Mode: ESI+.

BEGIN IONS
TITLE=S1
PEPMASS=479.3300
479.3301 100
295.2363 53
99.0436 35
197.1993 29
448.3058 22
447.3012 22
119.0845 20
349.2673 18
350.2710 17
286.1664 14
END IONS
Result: Small ions: 119.0845 C9H11+. It comes off at 291 s.

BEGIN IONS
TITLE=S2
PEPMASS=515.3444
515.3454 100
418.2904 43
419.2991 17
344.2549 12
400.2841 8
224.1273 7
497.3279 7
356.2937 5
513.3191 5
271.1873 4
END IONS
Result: Best ion formula, uncertain: C28H48N2NaO5+. It comes off at 297 s.
Peak assignments: 515.3454 C28H48N2NaO5+ precursor; 418.2904 C23H41NNaO4+ (loss of C5H7NO); 400.2841 C25H38NO3+; 356.2937 C24H38NO+; 344.2549 C20H35NNaO2+; 271.1873 C13H28NaO4+; 224.1273 C12H18NO3+

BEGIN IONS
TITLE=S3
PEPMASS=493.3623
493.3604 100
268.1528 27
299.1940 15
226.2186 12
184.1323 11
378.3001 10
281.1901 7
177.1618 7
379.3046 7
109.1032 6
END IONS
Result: Best ion formula, uncertain: C28H49N2O5+. It comes off at 302 s.

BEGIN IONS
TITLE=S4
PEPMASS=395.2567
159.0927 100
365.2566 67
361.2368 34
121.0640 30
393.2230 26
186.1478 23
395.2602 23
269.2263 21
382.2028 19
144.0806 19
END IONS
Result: Small ions: 144.0806 C10H10N+. It comes off at 304 s.

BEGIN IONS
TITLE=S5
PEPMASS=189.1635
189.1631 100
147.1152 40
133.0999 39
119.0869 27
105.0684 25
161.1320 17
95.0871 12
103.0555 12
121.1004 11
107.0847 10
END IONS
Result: The ion is C14H21+. This ion alone may not settle the call. It comes off at 307 s.

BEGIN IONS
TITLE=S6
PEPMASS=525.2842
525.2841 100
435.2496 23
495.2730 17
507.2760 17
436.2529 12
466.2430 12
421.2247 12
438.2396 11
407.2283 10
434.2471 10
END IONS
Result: Best ion formula, uncertain: C32H37N4O3+. It comes off at 314 s.
Peak assignments: 525.2841 C32H37N4O3+ precursor; 507.2760 C32H35N4O2+ (loss of H2O); 495.2730 C31H35N4O2+ (loss of CH2O); 435.2496 C26H33N3O3+•; 434.2471 C31H32NO+ (loss of CH5N3O2); 421.2247 C29H29N2O+

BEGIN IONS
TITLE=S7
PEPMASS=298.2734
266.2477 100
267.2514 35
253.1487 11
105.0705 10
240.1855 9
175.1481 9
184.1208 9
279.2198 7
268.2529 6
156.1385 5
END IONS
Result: C18H36NO2+; most likely C18H35NO2 as [M+H]+. No structure assigned. It comes off at 322 s.
Peak assignments: 266.2477 C17H32NO+ (loss of CH4O); 156.1385 C9H18NO+

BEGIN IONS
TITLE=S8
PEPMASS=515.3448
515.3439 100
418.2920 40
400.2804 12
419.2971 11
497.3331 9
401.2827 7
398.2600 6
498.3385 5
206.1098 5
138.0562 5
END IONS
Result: Best ion formula, uncertain: C28H48N2NaO5+. It comes off at 329 s.
Peak assignments: 515.3439 C28H48N2NaO5+ precursor; 498.3385 C28H47N2NaO4+•; 497.3331 C28H46N2NaO4+ (loss of H2O); 400.2804 C23H39NNaO3+

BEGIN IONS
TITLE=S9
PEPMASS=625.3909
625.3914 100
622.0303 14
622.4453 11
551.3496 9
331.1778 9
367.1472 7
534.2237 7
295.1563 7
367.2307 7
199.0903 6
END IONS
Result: The ion is C32H58NaO10+. This ion alone may not settle the call. It comes off at 329 s.

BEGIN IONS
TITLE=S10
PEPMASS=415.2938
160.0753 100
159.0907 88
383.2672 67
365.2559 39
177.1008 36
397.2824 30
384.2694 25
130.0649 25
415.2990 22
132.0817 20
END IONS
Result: C25H39N2O3+; most likely C25H38N2O3 as [M+H]+. No structure assigned. Class: Indoles and derivatives. It comes off at 333 s.
Peak assignments: 415.2990 C25H39N2O3+ precursor; 397.2824 C25H37N2O2+ (loss of H2O); 383.2672 C24H35N2O2+ (loss of CH4O); 365.2559 C24H33N2O+ (loss of CH6O2); 177.1008 C10H13N2O+; 160.0753 C10H10NO+; 159.0907 C10H11N2+; 130.0649 C9H8N+

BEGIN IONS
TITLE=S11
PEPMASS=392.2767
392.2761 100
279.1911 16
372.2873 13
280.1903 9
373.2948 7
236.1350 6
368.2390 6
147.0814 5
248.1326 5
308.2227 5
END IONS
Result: Best ion formula, uncertain: C21H39NNaO4+. It comes off at 334 s.

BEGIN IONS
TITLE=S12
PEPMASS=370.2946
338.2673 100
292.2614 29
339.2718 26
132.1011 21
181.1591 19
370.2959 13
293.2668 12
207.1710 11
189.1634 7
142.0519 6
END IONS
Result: Best ion formula, uncertain: C21H40NO4+. It comes off at 335 s.
Peak assignments: 370.2959 C21H40NO4+ precursor; 338.2673 C20H36NO3+ (loss of CH4O); 292.2614 C19H34NO+ (loss of C2H6O3); 189.1634 C14H21+; 132.1011 C6H14NO2+

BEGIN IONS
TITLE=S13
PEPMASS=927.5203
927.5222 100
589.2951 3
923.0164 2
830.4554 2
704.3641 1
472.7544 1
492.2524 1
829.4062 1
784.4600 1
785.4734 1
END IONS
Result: Best ion formula, uncertain: C49H72N6NaO10+. Class: Peptidomimetics. It comes off at 344 s.
Candidates for C49H72N6O10 [M+Na]+, with the chance of each: Pitiprolamide, CCCC1OC(=O)C2CCCN2C(=O)C(C(C)Cc2ccccc2)NC(=O)C2CCCN2C(=O)C2CCCN2C(=O)C(C(C)C)OC(=O)C2CCCN2C(=O)C(C(C)C)NC(=O)C1(C)C 20%; CCCC1OC(=O)C2CCCN2C(=O)C(C(C)Cc2ccccc2)N=C(O)C2CCN(C2)C(=O)C2CCCN2C(=O)C(C(C)C)OC(=O)C2CCCN2C(=O)C(C(C)C)N=C(O)C1(C)C 11%; CCCC1OC(=O)C2CCC(N2)C(=O)C(C(C)Cc2ccccc2)NC(=O)C2CCCN2C(=O)C2CCCN2C(=O)C(C(C)C)OC(=O)C2CCCN2C(=O)C(C(C)C)NC(=O)C1(C)C 3%; something else 66%
Peak assignments: 927.5222 C49H72N6NaO10+ precursor; 829.4062 C42H58N6NaO10+ (loss of C7H14)

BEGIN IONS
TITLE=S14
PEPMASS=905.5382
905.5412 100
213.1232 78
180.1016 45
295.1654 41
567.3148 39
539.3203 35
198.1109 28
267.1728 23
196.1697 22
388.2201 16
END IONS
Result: C49H73N6O10+; most likely C49H72N6O10 as [M+H]+. No structure assigned. Class: Peptidomimetics. It comes off at 344 s.
Candidates for C49H72N6O10 [M+H]+, with the chance of each: Pitiprolamide, CCCC1OC(=O)C2CCCN2C(=O)C(C(C)Cc2ccccc2)NC(=O)C2CCCN2C(=O)C2CCCN2C(=O)C(C(C)C)OC(=O)C2CCCN2C(=O)C(C(C)C)NC(=O)C1(C)C 38%; CCCC1OC(=O)C2CCC(N2)C(=O)C(C(C)Cc2ccccc2)NC(=O)C2CCCN2C(=O)C2CCCN2C(=O)C(C(C)C)OC(=O)C2CCCN2C(=O)C(C(C)C)NC(=O)C1(C)C 12%; CCCC1OC(=O)C2CCCN2C(=O)C(C(C)Cc2ccccc2)N=C(O)C2CCN(C2)C(=O)C2CCCN2C(=O)C(C(C)C)OC(=O)C2CCCN2C(=O)C(C(C)C)N=C(O)C1(C)C 12%; something else 38%
Peak assignments: 905.5412 C49H73N6O10+ precursor; 267.1728 C19H23O+; 213.1232 C10H17N2O3+; 198.1109 C10H16NO3+; 196.1697 C12H22NO+; 180.1016 C10H14NO2+

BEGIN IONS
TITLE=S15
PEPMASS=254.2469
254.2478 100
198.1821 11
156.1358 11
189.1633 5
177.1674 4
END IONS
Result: Best ion formula, uncertain: C16H32NO+. It comes off at 350 s.

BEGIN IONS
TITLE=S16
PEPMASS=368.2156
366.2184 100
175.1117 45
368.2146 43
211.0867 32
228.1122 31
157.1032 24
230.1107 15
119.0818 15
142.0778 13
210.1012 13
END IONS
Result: No annotation. It comes off at 354 s.

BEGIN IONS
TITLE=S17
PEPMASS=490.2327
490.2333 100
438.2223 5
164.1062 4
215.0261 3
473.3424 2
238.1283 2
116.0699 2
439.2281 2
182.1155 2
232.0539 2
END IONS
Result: Best ion formula, uncertain: C25H38ClNNaO5+. This ion alone may not settle the call. It comes off at 355 s.

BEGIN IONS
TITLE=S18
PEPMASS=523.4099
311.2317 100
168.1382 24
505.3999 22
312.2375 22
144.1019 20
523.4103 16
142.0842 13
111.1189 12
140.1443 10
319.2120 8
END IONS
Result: Best ion formula, uncertain: C30H55N2O5+. It comes off at 356 s.
Peak assignments: 523.4103 C30H55N2O5+ precursor; 505.3999 C30H53N2O4+ (loss of H2O); 311.2317 C17H31N2O3+; 168.1382 C10H18NO+; 144.1019 C7H14NO2+

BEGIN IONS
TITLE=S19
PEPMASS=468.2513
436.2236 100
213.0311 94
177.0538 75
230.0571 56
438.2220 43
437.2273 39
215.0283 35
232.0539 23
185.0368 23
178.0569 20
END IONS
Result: [M+H]+ of C25H38ClNO5; a weak lead is Malyngamide T, CCCCCCCC(CC=CCCC(=O)NCC(=CCl)Cc1cc(OC)cc(=O)o1)OC or something close to it. It comes off at 357 s.
Candidates for C25H38ClNO5 [M+H]+, with the chance of each: Malyngamide T, CCCCCCCC(CC=CCCC(=O)NCC(=CCl)Cc1cc(OC)cc(=O)o1)OC 34%; something else 66%
Peak assignments: 436.2236 C24H35ClNO4+ (loss of CH4O); 230.0571 C10H13ClNO3+; 213.0311 C10H10ClO3+; 177.0538 C10H9O3+

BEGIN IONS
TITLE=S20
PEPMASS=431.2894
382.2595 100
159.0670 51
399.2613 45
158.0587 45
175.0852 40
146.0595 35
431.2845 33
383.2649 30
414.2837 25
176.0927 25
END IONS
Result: Best ion formula, uncertain: C25H39N2O4+. It comes off at 360 s.
Peak assignments: 431.2845 C25H39N2O4+ precursor; 399.2613 C24H35N2O3+ (loss of CH4O); 382.2595 C24H34N2O2+•; 175.0852 C10H11N2O+; 159.0670 C10H9NO+•; 158.0587 C10H8NO+; 146.0595 C9H8NO+

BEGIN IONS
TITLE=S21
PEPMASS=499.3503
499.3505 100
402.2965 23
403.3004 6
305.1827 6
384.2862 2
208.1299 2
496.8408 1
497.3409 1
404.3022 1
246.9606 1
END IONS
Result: C28H48N2NaO4+; most likely C28H48N2O4 as [M+Na]+. No structure assigned. It comes off at 361 s.
Peak assignments: 499.3505 C28H48N2NaO4+ precursor; 402.2965 C23H41NNaO3+ (loss of C5H7NO); 384.2862 C23H39NNaO2+; 305.1827 C15H26N2NaO3+; 208.1299 C10H19NNaO2+

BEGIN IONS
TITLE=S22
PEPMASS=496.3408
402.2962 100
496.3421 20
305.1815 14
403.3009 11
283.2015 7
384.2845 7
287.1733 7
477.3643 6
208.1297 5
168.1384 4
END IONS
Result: Tentative formulas, best first: C24H51NO7P+, score 0.09. It comes off at 361 s.

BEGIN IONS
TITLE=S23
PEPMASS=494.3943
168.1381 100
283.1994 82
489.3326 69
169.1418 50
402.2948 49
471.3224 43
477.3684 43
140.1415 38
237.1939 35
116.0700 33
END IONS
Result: Best ion formula, uncertain: C28H52N3O4+. Some main peaks are unassigned, so the spectrum may be mixed. It comes off at 363 s.

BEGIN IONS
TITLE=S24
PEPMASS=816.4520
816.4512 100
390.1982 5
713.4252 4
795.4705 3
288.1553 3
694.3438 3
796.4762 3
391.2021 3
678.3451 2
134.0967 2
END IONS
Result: Best ion formula, uncertain: C43H63N5NaO9+. Class: Peptidomimetics. This ion alone may not settle the call. It comes off at 371 s.
Peak assignments: 816.4512 C43H63N5NaO9+ precursor; 134.0967 C9H12N+

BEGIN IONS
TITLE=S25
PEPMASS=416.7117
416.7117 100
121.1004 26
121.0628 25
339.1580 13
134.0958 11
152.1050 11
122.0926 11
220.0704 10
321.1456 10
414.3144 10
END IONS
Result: Small ions: 134.0958 C9H12N+, 121.1004 C9H13+. It comes off at 371 s.

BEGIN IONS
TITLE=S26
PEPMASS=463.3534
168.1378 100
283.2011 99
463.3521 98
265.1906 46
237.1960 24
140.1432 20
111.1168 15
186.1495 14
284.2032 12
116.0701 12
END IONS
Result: Best ion formula, uncertain: C27H47N2O4+. This ion alone may not settle the call. It comes off at 374 s.
Peak assignments: 463.3521 C27H47N2O4+ precursor; 283.2011 C15H27N2O3+; 265.1906 C15H25N2O2+; 237.1960 C14H25N2O+; 168.1378 C10H18NO+; 140.1432 C9H18N+; 116.0701 C5H10NO2+; 111.1168 C8H15+

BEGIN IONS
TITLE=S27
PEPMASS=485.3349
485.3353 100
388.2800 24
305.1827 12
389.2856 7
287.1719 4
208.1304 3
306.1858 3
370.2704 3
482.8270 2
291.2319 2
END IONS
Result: Best ion formula, uncertain: C27H46N2NaO4+. It comes off at 375 s.
Peak assignments: 485.3353 C27H46N2NaO4+ precursor; 388.2800 C22H39NNaO3+ (loss of C5H7NO); 370.2704 C22H37NNaO2+; 305.1827 C15H26N2NaO3+; 291.2319 C19H31O2+; 287.1719 C15H24N2NaO2+; 208.1304 C10H19NNaO2+

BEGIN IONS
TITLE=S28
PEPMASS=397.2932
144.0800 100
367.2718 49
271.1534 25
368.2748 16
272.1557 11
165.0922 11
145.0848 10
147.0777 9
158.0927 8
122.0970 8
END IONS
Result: Small ions: 144.0800 C10H10N+. It comes off at 377 s.

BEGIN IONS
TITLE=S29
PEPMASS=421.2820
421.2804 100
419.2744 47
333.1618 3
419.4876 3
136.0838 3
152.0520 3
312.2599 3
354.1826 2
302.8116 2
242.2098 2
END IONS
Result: Best ion formula, uncertain: C25H38N2NaO2+. This ion alone may not settle the call. It comes off at 379 s.

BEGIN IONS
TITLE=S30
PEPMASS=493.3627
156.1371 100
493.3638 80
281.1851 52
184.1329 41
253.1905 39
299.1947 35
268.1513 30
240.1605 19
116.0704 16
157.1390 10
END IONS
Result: Best ion formula, uncertain: C28H49N2O5+. It comes off at 381 s.
Peak assignments: 493.3638 C28H49N2O5+ precursor; 299.1947 C15H27N2O4+; 281.1851 C15H25N2O3+; 253.1905 C14H25N2O2+; 240.1605 C16H20N2+•; 184.1329 C10H18NO2+; 156.1371 C9H18NO+; 116.0704 C5H10NO2+

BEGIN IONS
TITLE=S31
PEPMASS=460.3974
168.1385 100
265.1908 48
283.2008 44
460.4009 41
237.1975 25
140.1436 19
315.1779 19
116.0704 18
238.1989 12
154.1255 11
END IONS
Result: Small ions: 168.1385 C10H18NO+, 140.1436 C9H18N+, 116.0704 C5H10NO2+. It comes off at 382 s.

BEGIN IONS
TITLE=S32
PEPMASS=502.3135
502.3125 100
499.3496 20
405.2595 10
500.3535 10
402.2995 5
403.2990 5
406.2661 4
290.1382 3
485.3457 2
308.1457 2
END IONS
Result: Best ion formula, uncertain: C27H45NNaO6+. This ion alone may not settle the call. It comes off at 384 s.

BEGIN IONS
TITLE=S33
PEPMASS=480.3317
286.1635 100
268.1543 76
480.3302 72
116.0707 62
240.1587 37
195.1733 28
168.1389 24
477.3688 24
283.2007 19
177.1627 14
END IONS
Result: Best ion formula, uncertain: C27H46NO6+. It comes off at 385 s.
Peak assignments: 480.3302 C27H46NO6+ precursor; 286.1635 C14H24NO5+; 268.1543 C14H22NO4+; 240.1587 C13H22NO3+; 195.1733 C13H23O+; 177.1627 C13H21+; 116.0707 C5H10NO2+

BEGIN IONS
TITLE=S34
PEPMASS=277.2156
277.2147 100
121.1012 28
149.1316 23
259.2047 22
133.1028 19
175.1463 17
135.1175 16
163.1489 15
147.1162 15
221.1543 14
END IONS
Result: The ion is C18H29O2+. It comes off at 396 s.

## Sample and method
Sample origin: Alcyonacea (coral)
Acquired on: maXis 4G
Preparation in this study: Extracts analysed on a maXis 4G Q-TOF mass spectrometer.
Material: coral extract
Method: maXis 4G, LC-MS/MS
Data set: SIO coral
Tags: coral
Accession: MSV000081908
